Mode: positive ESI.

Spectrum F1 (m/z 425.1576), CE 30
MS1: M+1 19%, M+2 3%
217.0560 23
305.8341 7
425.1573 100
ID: Ion formula C19H30KO8+; adduct and structure open. This ion alone may not settle the call. RT 131 s.

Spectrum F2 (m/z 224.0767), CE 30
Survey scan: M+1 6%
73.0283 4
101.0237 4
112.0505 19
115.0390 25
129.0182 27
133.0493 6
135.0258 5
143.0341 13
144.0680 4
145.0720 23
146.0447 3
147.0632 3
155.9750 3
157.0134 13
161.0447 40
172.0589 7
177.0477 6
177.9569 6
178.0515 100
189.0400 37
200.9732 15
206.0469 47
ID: C7H14NO7+; most likely C7H10O7 as [M+NH4]+. No structure assigned. RT 131 s.

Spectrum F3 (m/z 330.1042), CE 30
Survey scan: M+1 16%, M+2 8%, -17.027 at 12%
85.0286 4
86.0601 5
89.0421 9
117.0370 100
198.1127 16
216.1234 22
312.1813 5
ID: Ion formula probably C11H24NO6S2+. (p = 0.58). RT 126 s.
Peaks: 89.0421 = C4H9S+; 117.0370 = C5H9OS+; 198.1127 = C10H16NO3+; 216.1234 = C10H18NO4+

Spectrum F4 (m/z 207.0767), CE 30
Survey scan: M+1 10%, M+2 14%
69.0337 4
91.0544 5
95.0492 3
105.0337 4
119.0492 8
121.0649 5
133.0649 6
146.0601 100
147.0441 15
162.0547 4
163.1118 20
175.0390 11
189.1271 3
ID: C10H11N2O3+; most likely C10H10N2O3 as [M+H]+. No structure assigned. (p = 0.83). RT 126 s.
Peaks: 91.0544 = C7H7+; 119.0492 = C8H7O+; 121.0649 = C8H9O+; 133.0649 = C9H9O+; 146.0601 = C9H8NO+; 147.0441 = C9H7O2+

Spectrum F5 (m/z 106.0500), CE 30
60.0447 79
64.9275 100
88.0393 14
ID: C3H8NO3+; most likely C3H7NO3 as [M+H]+. No structure assigned. Much of the strong signal is not assigned to this ion. RT 122 s.

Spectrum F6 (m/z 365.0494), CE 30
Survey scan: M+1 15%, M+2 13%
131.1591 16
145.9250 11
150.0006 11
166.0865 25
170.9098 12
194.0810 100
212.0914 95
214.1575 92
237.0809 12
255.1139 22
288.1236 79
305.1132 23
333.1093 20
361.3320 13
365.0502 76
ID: Ion formula probably C12H22KO6S2+. This ion alone may not settle the call. RT 119 s.

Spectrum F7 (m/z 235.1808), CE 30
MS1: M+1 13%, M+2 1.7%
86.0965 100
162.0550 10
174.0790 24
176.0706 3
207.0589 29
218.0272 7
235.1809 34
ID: C14H23N2O+; most likely C14H22N2O as [M+H]+. No structure assigned. Likely class: Carboxylic acids and derivatives. This scan alone may not settle the call. (p = 0.91). RT 117 s.
Peaks: 86.0965 = C5H12N+; 235.1809 = C14H23N2O+ (precursor)

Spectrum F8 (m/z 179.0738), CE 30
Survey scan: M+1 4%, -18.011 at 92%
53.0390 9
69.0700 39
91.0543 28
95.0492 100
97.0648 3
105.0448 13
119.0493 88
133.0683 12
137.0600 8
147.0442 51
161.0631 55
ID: C7H15O3S+; most likely C7H14O3S as [M+H]+. No structure assigned. (p = 0.80). RT 124 s.
Peaks: 53.0390 = C4H5+; 69.0700 = C5H9+; 91.0543 = C7H7+; 95.0492 = C6H7O+; 133.0683 = C6H13OS+; 161.0631 = C7H13O2S+

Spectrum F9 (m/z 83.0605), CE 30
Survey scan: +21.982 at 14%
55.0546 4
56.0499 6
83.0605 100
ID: C4H7N2+; most likely C4H6N2 as [M+H]+. No structure assigned. (p = 0.93). RT 117 s.
Peaks: 56.0499 = C3H6N+; 83.0605 = C4H7N2+ (precursor)
Structure candidates for C4H6N2 [M+H]+, most likely first: 9% Fomepizole, Cc1cn[nH]c1; 5% 4-methylimidazole, Cc1cnc[nH]1; 4% N-methylpyrazole, Cn1cccn1; 3% 5-methyl-1H-pyrazole, Cc1ccn[nH]1; 3% 1-Methylimidazole, Cn1ccnc1; 76% not listed

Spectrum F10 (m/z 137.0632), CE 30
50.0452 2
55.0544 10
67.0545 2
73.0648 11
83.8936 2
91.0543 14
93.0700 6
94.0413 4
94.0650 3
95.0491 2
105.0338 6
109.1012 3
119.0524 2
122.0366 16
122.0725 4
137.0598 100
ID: Small ions: 73.0648 C4H9O+. No formula scored well. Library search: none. The spectrum may be mixed. RT 122 s.

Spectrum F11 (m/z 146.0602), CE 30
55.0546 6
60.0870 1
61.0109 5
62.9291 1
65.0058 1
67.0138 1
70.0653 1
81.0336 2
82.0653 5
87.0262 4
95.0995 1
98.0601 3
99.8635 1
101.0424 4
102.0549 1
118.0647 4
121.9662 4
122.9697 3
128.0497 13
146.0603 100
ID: Ion formula C9H8NO+; adduct and structure open. The spectrum may be mixed. RT 126 s.

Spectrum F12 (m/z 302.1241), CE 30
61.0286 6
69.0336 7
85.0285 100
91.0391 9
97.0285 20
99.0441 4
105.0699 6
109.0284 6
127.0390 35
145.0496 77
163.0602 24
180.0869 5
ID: Tentatively Benzoyl-beta-D-glucoside, O=C(OC1OC(CO)C(O)C(O)C1O)c1ccccc1 or a related isomer (C13H16O7, [M+NH4]+). Likely class: Organooxygen compounds. (p = 0.70) The spectrum may be mixed. RT 129 s.
Peaks: 61.0286 = C2H5O2+; 69.0336 = C4H5O+; 85.0285 = C4H5O2+; 91.0391 = C3H7O3+; 97.0285 = C5H5O2+; 105.0699 = C8H9+; 109.0284 = C6H5O2+; 127.0390 = C6H7O3+; 145.0496 = C6H9O4+; 163.0602 = C6H11O5+; 180.0869 = C6H14NO5+
Structure candidates for C13H16O7 [M+NH4]+, most likely first: 70% Benzoyl-beta-D-glucoside, O=C(OC1OC(CO)C(O)C(O)C1O)c1ccccc1; 3% O=C(OC(CO)C1OC(O)C(O)C1O)c1ccccc1; 27% not listed

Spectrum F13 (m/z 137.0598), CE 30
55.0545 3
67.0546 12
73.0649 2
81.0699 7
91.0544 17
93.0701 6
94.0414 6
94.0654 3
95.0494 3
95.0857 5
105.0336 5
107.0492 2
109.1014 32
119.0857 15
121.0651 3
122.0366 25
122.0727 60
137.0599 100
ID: C8H9O2+; most likely C8H8O2 as [M+H]+. No structure assigned. The spectrum may be mixed. RT 125 s.

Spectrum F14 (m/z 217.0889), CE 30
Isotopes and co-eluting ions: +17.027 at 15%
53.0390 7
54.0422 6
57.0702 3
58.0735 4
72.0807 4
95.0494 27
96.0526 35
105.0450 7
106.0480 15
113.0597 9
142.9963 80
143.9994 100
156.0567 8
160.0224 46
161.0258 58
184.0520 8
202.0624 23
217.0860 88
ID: Probably not a sample metabolite as such: magnesium adduct ion, MgC4H16N3O4Na+. (p = 0.55). RT 118 s.

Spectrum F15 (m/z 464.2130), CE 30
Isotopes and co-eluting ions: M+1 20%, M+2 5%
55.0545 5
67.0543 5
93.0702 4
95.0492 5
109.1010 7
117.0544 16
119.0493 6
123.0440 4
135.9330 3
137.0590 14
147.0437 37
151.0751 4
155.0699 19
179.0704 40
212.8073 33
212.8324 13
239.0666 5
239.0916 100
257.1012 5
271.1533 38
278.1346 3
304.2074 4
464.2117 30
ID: Ion formula probably C20H34NO11+. (p = 0.66). RT 124 s.
Peaks: 55.0545 = C4H7+; 67.0543 = C5H7+; 93.0702 = C7H9+; 95.0492 = C6H7O+; 109.1010 = C8H13+; 117.0544 = C5H9O3+; 119.0493 = C8H7O+; 123.0440 = C7H7O2+; 137.0590 = C8H9O2+; 147.0437 = C9H7O2+; 155.0699 = C8H11O3+; 179.0704 = C10H11O3+; 239.0916 = C12H15O5+; 464.2117 = C20H34NO11+ (precursor)

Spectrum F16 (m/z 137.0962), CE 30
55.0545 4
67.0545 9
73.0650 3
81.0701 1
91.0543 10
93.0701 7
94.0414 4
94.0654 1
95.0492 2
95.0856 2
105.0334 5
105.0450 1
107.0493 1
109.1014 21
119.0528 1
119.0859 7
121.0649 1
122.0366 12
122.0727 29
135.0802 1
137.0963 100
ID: C9H13O+; most likely C9H12O as [M+H]+. No structure assigned. (p = 0.87) The spectrum may be mixed. RT 125 s.
Peaks: 55.0545 = C4H7+; 67.0545 = C5H7+; 73.0650 = C4H9O+; 81.0701 = C6H9+; 91.0543 = C7H7+; 93.0701 = C7H9+; 94.0414 = C6H6O+•; 95.0492 = C6H7O+; 95.0856 = C7H11+; 107.0493 = C7H7O+; 109.1014 = C8H13+; 119.0859 = C9H11+; 122.0727 = C8H10O+•; 137.0963 = C9H13O+ (precursor)
Structure candidates for C9H12O [M+H]+, most likely first: 11% 2,4,4-trimethylcyclohexa-2,5-dien-1-one, CC1=CC(C)(C)C=CC1=O; 11% 2,3,6-Trimethylphenol, Cc1ccc(C)c(O)c1C; 9% 2,3,5-trimethylphenol, Cc1cc(C)c(C)c(O)c1; 6% 2,3,4-trimethylcyclohexa-2,5-dien-1-one, CC1=C(C)C(C)C=CC1=O; 6% 3,4,5-trimethylphenol, Cc1cc(O)cc(C)c1C; 57% not listed

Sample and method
Organism: Arabidopsis thaliana
Acquired on: Thermo Q Exactive HF hybrid Orbitrap
Run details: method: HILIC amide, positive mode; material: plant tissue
Study: Arabidopsis Nit1 knockout metabolomics
